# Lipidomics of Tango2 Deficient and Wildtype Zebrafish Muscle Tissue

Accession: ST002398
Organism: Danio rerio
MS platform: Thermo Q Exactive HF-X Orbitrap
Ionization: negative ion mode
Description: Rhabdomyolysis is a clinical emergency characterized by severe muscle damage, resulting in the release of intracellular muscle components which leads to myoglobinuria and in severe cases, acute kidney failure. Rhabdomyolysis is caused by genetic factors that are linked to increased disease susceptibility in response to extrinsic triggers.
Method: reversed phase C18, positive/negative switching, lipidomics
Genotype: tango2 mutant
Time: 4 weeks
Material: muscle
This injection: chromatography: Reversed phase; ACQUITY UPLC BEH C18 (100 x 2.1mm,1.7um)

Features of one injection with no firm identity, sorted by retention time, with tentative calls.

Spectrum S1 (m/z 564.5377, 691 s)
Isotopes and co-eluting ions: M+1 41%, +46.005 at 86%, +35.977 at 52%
'215.209': 100.0
'308.296': 83.1 C20H38NO-
'564.536': 29.0 C36H70NO3- (precursor)
'265.255': 28.7 C18H33O-
'237.223': 19.0 C16H29O-
'282.282': 16.2 C18H36NO-
'263.237': 15.6
'283.264': 8.9 C18H35O2-
'324.293': 6.7 C20H38NO2-
'324.821': 6.5
Assignment: Composition C36H70NO3-; not identified further.

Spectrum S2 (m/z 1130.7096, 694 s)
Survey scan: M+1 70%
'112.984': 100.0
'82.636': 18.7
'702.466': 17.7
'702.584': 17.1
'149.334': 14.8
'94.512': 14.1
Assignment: Ion formula probably C64H102NNaO12P-. This ion alone may not settle the call.

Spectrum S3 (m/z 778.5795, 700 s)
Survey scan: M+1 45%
'215.154': 100.0
'329.248': 93.3
'215.181': 89.7 C16H23-
'331.266': 63.9 C22H35O2-
'60.892': 35.7
'255.233': 26.3 C16H31O2-
'78.958': 26.0
'285.258': 21.4
'466.332': 19.5 C23H49NO6P-
'301.706': 17.9
'59.013': 17.0 C2H3O2-
'61.988': 15.7
'187.801': 13.1
'151.074': 11.3
Assignment: Composition C45H81NO7P-; not identified further. Class: Glycerophospholipids. This scan alone may not settle the call.
